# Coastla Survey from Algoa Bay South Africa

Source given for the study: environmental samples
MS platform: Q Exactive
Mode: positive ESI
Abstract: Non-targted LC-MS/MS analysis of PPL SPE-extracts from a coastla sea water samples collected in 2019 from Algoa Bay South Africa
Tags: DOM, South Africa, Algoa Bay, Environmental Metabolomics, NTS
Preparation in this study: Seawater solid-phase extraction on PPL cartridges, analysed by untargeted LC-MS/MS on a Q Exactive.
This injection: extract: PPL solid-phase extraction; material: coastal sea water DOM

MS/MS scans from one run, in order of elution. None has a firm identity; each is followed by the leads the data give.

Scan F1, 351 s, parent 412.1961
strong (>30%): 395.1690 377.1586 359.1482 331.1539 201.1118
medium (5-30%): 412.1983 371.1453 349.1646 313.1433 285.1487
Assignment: C20H30NO8+; most likely C20H26O8 as [M+NH4]+. No structure assigned.

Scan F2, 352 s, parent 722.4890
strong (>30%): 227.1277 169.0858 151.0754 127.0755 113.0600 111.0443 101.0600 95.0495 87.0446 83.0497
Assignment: Ranked ion formulas (unconfirmed): C46H64N3O4+ 0.15. Fragments with one fitting formula: 127.0755 C7H11O2+, 113.0600 C6H9O2+, 111.0443 C6H7O2+, 101.0600 C5H9O2+, 95.0495 C6H7O+, 87.0446 C4H7O2+, 83.0497 C5H7O+.

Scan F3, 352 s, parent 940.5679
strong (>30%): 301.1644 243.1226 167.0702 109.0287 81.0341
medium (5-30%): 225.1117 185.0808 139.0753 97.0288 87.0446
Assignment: Fragments with one fitting formula: 109.0287 C6H5O2+, 97.0288 C5H5O2+, 87.0446 C4H7O2+, 81.0341 C5H5O+.

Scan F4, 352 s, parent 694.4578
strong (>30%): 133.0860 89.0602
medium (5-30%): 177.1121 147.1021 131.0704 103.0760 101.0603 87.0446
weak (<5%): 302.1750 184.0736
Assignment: C31H68NO15+; most likely C31H64O15 as [M+NH4]+. No structure assigned. Class: Organooxygen compounds.
Fragment ions: 87.0446 = C4H7O2+; 89.0602 = C4H9O2+; 101.0603 = C5H9O2+; 103.0760 = C5H11O2+; 131.0704 = C6H11O3+; 133.0860 = C6H13O3+; 147.1021 = C7H15O3+; 177.1121 = C8H17O4+

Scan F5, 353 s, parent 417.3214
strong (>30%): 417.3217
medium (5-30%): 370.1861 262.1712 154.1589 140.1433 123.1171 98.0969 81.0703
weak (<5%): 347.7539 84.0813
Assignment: Ranked ion formulas (unconfirmed): C24H41N4O2+ 0.21. Fragments with one fitting formula: 154.1589 C10H20N+, 140.1433 C9H18N+, 123.1171 C9H15+, 98.0969 C6H12N+, 84.0813 C5H10N+, 81.0703 C6H9+.

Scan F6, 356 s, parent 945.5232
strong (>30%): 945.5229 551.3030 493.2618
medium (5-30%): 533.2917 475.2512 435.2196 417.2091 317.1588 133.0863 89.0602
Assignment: Fragments with one fitting formula: 133.0863 C6H13O3+, 89.0602 C4H9O2+.

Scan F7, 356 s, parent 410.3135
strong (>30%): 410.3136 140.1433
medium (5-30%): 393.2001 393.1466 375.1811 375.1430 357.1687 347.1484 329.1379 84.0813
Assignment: Fragments with one fitting formula: 140.1433 C9H18N+, 84.0813 C5H10N+.

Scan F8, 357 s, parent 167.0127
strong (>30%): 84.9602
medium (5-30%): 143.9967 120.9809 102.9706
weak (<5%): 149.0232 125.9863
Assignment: Likely inorganic or metal-containing ion.

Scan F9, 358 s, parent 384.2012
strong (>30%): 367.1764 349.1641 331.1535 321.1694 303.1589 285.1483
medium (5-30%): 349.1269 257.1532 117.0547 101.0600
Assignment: C19H30NO7+; most likely C19H26O7 as [M+NH4]+. No structure assigned.
Fragment ions: 101.0600 = C5H9O2+; 117.0547 = C5H9O3+; 285.1483 = C18H21O3+ (CH9NO4 lost); 303.1589 = C18H23O4+ (CH7NO3 lost); 321.1694 = C18H25O5+ (CH5NO2 lost); 367.1764 = C19H27O7+ (NH3 lost)

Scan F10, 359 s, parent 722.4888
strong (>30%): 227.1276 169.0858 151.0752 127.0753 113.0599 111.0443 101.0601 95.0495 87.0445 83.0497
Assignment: Ranked ion formulas (unconfirmed): C46H64N3O4+ 0.23. Fragments with one fitting formula: 127.0753 C7H11O2+, 113.0599 C6H9O2+, 111.0443 C6H7O2+, 101.0601 C5H9O2+, 95.0495 C6H7O+, 87.0445 C4H7O2+, 83.0497 C5H7O+.

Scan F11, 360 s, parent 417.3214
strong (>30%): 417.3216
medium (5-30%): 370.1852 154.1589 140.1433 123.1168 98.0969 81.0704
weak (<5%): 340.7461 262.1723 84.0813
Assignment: Ranked ion formulas (unconfirmed): C24H41N4O2+ 0.10. Fragments with one fitting formula: 154.1589 C10H20N+, 140.1433 C9H18N+, 123.1168 C9H15+, 98.0969 C6H12N+, 84.0813 C5H10N+, 81.0704 C6H9+.

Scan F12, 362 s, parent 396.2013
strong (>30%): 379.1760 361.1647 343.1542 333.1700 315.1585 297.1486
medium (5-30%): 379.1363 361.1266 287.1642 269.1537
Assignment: Losses from the precursor: NH3 to 379.1760, H2O + NH3 to 361.1647.

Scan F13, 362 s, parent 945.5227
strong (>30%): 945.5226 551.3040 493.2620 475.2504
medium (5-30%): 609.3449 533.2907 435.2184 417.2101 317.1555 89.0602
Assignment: Fragments with one fitting formula: 89.0602 C4H9O2+.

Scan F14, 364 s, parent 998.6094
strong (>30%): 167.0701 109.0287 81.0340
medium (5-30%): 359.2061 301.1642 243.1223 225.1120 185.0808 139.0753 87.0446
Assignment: Fragments with one fitting formula: 109.0287 C6H5O2+, 87.0446 C4H7O2+, 81.0340 C5H5O+.

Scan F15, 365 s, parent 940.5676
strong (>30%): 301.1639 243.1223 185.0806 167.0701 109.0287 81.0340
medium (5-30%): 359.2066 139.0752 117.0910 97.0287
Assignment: Fragments with one fitting formula: 117.0910 C6H13O2+, 109.0287 C6H5O2+, 97.0287 C5H5O2+, 81.0340 C5H5O+.

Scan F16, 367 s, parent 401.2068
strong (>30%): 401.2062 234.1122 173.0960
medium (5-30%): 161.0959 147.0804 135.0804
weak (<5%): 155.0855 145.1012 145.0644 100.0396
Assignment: C22H29N2O5+; most likely C22H28N2O5 as [M+H]+. No structure assigned.
Fragment ions: 100.0396 = C4H6NO2+; 135.0804 = C9H11O+; 145.1012 = C11H13+; 147.0804 = C10H11O+; 161.0959 = C11H13O+; 173.0960 = C12H13O+; 234.1122 = C13H16NO3+ (C9H13NO2 lost); 401.2062 = precursor
Candidates for C22H28N2O5 [M+H]+, with the chance of each: CC(Cc1ccc(OCC2CNC(=O)O2)cc1)NCC(O)COc1ccccc1 (in silico), p=0.20; none of these, p=0.80

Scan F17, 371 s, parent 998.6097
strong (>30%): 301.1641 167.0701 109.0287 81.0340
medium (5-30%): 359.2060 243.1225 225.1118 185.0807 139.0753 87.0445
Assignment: Fragments with one fitting formula: 109.0287 C6H5O2+, 87.0445 C4H7O2+, 81.0340 C5H5O+.

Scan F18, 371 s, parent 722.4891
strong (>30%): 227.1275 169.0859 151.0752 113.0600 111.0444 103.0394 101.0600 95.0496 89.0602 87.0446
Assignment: Fragments with one fitting formula: 113.0600 C6H9O2+, 111.0444 C6H7O2+, 103.0394 C4H7O3+, 101.0600 C5H9O2+, 95.0496 C6H7O+, 89.0602 C4H9O2+, 87.0446 C4H7O2+.

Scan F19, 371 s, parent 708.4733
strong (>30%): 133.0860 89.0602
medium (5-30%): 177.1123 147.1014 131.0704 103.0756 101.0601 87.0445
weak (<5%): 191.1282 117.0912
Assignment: C32H70NO15+; most likely C32H66O15 as [M+NH4]+. No structure assigned. Class: Organooxygen compounds.
Fragment ions: 87.0445 = C4H7O2+; 89.0602 = C4H9O2+; 101.0601 = C5H9O2+; 103.0756 = C5H11O2+; 131.0704 = C6H11O3+; 133.0860 = C6H13O3+; 147.1014 = C7H15O3+; 177.1123 = C8H17O4+

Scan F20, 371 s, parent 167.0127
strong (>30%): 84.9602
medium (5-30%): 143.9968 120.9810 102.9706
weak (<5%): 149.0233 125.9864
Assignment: Likely inorganic or metal-containing ion.

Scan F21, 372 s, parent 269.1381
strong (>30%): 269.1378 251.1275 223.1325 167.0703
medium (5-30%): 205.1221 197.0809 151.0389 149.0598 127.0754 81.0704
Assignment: C14H21O5+; most likely C14H20O5 as [M+H]+. No structure assigned.
Fragment ions: 81.0704 = C6H9+ (C8H12O5 lost); 127.0754 = C7H11O2+ (C7H10O3 lost); 149.0598 = C9H9O2+ (C5H12O3 lost); 151.0389 = C8H7O3+ (C6H14O2 lost); 167.0703 = C9H11O3+ (C5H10O2 lost); 197.0809 = C10H13O4+ (C4H8O lost); 205.1221 = C13H17O2+ (CH2O2 + H2O lost); 223.1325 = C13H19O3+ (CH2O2 lost); 251.1275 = C14H19O4+ (H2O lost); 269.1378 = precursor

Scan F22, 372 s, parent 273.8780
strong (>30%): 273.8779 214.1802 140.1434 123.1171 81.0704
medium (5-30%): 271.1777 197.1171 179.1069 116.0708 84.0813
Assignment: Unknown.

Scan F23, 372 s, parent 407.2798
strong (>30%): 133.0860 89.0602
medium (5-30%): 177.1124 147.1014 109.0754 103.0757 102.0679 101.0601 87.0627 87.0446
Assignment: Ranked ion formulas (unconfirmed): C24H39O5+ 0.47. Fragments with one fitting formula: 147.1014 C7H15O3+, 133.0860 C6H13O3+, 103.0757 C5H11O2+, 101.0601 C5H9O2+, 89.0602 C4H9O2+, 87.0446 C4H7O2+.

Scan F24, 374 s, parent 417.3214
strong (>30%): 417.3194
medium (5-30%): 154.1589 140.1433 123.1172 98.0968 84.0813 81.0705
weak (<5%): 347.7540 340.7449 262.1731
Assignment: Ranked ion formulas (unconfirmed): C24H41N4O2+ 0.11. Fragments with one fitting formula: 154.1589 C10H20N+, 140.1433 C9H18N+, 123.1172 C9H15+, 98.0968 C6H12N+, 84.0813 C5H10N+, 81.0705 C6H9+.

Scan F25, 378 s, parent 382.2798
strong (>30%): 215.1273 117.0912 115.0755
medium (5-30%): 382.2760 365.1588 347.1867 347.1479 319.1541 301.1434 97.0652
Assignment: C18H40NO7+; most likely C18H36O7 as [M+NH4]+. No structure assigned.
Fragment ions: 97.0652 = C6H9O+; 115.0755 = C6H11O2+; 117.0912 = C6H13O2+

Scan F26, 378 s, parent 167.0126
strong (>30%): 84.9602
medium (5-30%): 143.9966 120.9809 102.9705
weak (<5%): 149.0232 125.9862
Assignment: Likely inorganic or metal-containing ion.

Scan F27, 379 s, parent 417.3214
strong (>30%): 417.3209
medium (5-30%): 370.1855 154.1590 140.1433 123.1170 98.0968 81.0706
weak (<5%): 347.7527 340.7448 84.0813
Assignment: Ranked ion formulas (unconfirmed): C24H41N4O2+ 0.20. Fragments with one fitting formula: 154.1590 C10H20N+, 140.1433 C9H18N+, 123.1170 C9H15+, 98.0968 C6H12N+, 84.0813 C5H10N+, 81.0706 C6H9+.

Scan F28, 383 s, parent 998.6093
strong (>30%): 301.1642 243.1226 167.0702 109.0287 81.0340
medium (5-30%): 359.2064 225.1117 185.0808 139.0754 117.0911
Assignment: Fragments with one fitting formula: 117.0911 C6H13O2+, 109.0287 C6H5O2+, 81.0340 C5H5O+.

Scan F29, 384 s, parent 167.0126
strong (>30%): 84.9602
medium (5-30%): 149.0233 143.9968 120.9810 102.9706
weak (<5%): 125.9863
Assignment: Likely inorganic or metal-containing ion.

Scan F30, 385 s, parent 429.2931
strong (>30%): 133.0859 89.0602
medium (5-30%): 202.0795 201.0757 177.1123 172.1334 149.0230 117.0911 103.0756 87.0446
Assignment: Fragments with one fitting formula: 172.1334 C9H18NO2+, 133.0859 C6H13O3+, 117.0911 C6H13O2+, 103.0756 C5H11O2+, 89.0602 C4H9O2+, 87.0446 C4H7O2+.
